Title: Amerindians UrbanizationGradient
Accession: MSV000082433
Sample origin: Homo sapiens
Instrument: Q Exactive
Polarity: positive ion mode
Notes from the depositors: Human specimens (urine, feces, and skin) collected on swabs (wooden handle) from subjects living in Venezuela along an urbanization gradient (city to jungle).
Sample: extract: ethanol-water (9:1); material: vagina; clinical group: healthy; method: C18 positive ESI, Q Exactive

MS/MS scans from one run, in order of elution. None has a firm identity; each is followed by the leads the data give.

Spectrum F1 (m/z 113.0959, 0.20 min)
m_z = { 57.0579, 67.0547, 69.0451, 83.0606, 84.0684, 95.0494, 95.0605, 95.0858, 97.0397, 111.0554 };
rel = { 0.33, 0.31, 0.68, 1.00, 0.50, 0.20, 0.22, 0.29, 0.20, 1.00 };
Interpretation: Ion formula probably C7H13O+. May be an in-source fragment. Some main peaks are unassigned, so the spectrum may be mixed.

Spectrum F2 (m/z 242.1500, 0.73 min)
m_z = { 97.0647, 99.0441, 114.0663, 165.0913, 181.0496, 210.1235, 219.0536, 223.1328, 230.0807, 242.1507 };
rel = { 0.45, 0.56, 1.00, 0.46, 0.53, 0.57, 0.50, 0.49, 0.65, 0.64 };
ion = ["C6H9O+", "C5H7O2+", "C4H8N3O+", "C10H13O2+ (loss of CH7N3O)", "", "C10H16N3O2+ (loss of CH4O)", "", "C11H17N3O2+•", "", "precursor"]
Interpretation: Composition C11H20N3O3+; not identified further. This scan alone may not settle the call.

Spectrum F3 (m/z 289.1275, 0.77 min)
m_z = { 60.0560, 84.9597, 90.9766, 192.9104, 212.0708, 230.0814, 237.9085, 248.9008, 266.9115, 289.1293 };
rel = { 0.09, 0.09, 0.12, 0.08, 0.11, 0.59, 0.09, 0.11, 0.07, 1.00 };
ion = ["", "", "", "", "C13H10NO2+ (loss of CH7N3O)", "C13H12NO3+ (loss of CH5N3)", "", "", "", "precursor"]
Interpretation: Ion formula probably C14H17N4O3+.

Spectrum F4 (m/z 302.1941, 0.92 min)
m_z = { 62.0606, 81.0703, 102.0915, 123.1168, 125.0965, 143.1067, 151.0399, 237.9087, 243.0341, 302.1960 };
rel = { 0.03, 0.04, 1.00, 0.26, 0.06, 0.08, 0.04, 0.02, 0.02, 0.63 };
ion = ["", "", "C5H12NO+", "C9H15+", "", "C8H15O2+", "", "", "", "precursor"]
Interpretation: Tentatively CC1(C)CC(OC(=O)CCC(=O)O)CC(C)(C)N1CCO (C15H27NO5, [M+H]+).
Chance of each structure for C15H27NO5 [M+H]+: CC1(C)CC(OC(=O)CCC(=O)O)CC(C)(C)N1CCO (0.69); something else (0.31)

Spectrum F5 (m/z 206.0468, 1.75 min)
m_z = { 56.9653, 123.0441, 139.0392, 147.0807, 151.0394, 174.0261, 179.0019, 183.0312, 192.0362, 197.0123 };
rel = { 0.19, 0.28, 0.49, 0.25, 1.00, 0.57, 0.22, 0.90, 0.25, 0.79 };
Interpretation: Reads as calcium adduct ion (CaC7H13NO2Na+).

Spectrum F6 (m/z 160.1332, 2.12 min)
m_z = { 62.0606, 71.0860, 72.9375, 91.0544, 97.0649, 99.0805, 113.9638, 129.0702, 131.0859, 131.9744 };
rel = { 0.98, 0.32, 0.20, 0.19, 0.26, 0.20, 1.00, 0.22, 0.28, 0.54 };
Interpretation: Composition C8H18NO2+; not identified further. Some main peaks are unassigned, so the spectrum may be mixed.

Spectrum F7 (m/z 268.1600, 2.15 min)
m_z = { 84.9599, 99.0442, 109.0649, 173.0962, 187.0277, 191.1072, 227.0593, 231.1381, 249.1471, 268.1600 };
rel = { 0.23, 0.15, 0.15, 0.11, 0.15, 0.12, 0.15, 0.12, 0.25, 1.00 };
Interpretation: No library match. No formula scored well.

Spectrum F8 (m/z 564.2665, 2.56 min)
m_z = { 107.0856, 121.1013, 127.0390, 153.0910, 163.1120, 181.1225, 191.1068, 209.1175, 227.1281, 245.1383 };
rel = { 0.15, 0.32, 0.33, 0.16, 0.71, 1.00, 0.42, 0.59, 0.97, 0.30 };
ion = ["C8H11+", "", "C6H7O3+", "C9H13O2+", "C11H15O+", "C11H17O2+", "C12H15O2+", "C12H17O3+", "C12H19O4+", "C12H21O5+"]
Interpretation: C25H42NO13+; most likely C25H38O13 as [M+NH4]+. No structure assigned.

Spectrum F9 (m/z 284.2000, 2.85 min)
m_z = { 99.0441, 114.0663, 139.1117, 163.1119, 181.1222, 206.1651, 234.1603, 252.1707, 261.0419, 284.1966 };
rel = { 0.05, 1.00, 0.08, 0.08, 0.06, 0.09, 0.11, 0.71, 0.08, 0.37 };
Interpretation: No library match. No formula scored well. Small ions: 163.1119 C11H15O+.

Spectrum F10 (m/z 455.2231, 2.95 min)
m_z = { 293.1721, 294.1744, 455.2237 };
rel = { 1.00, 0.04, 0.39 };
ion = ["C15H26NaO4+", "", "precursor"]
Interpretation: C21H36NaO9+; most likely C21H36O9 as [M+Na]+. No structure assigned. This scan alone may not settle the call.
Chance of each structure for C21H36O9 [M+Na]+: Glucosyl (2E,6E,10x)-10,11-dihydroxy-2,6-farnesadienoate, CC(=CC(=O)OC1OC(CO)C(O)C(O)C1O)CCC=C(C)CCC(O)C(C)(C)O (0.12); something else (0.88)

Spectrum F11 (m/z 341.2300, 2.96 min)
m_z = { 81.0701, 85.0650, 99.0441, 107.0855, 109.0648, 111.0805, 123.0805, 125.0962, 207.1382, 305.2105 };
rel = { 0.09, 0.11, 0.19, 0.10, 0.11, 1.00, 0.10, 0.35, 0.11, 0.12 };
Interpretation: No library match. Candidate ion formulas, none certain: C17H34NaO5+ (95% of fragment height). Small ions: 111.0805 C7H11O+, 107.0855 C8H11+, 99.0441 C5H7O2+, 85.0650 C5H9O+, 81.0701 C6H9+.

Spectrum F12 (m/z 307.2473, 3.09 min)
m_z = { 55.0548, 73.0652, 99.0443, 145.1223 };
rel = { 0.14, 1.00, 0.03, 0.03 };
ion = ["C4H7+", "C4H9O+", "", ""]
Interpretation: Ion formula probably C16H35O5+. This scan alone may not settle the call.
Chance of each structure for C16H34O5 [M+H]+: 4-[4-[4-(4-hydroxybutoxy)butoxy]butoxy]butan-1-ol, OCCCCOCCCCOCCCCOCCCCO (0.10); something else (0.90)

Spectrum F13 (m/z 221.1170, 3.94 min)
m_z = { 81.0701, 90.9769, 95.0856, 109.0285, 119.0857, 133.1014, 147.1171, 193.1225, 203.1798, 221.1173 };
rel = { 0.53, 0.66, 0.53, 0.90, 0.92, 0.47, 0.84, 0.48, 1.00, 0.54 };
ion = ["C6H9+", "", "C7H11+", "C6H5O2+", "C9H11+", "C10H13+ (loss of C3H4O3)", "C11H15+ (loss of C2H2O3)", "C12H17O2+ (loss of CO)", "", "precursor"]
Interpretation: Composition C13H17O3+; not identified further.
Chance of each structure for C13H18O4 [M+H-H2O]+: 8-(5-formylfuran-2-yl)octanoic acid, O=Cc1ccc(CCCCCCCC(=O)O)o1 (0.37); something else (0.63)

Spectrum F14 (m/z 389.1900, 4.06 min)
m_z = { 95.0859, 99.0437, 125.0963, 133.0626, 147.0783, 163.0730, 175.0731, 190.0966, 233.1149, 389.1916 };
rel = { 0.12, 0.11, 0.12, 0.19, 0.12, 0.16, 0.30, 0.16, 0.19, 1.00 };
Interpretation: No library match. No formula scored well. Small ions: 95.0859 C7H11+.

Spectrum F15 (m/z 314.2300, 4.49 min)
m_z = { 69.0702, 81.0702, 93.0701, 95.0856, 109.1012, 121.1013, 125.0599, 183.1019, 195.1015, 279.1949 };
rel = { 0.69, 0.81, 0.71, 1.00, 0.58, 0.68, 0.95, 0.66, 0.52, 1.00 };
ion = ["C5H9+", "C6H9+", "C7H9+", "C7H11+", "C8H13+", "", "C7H9O2+", "C10H15O3+", "", "C17H27O3+ (loss of H2O + NH3)"]
Interpretation: Ion formula probably C17H32NO4+.
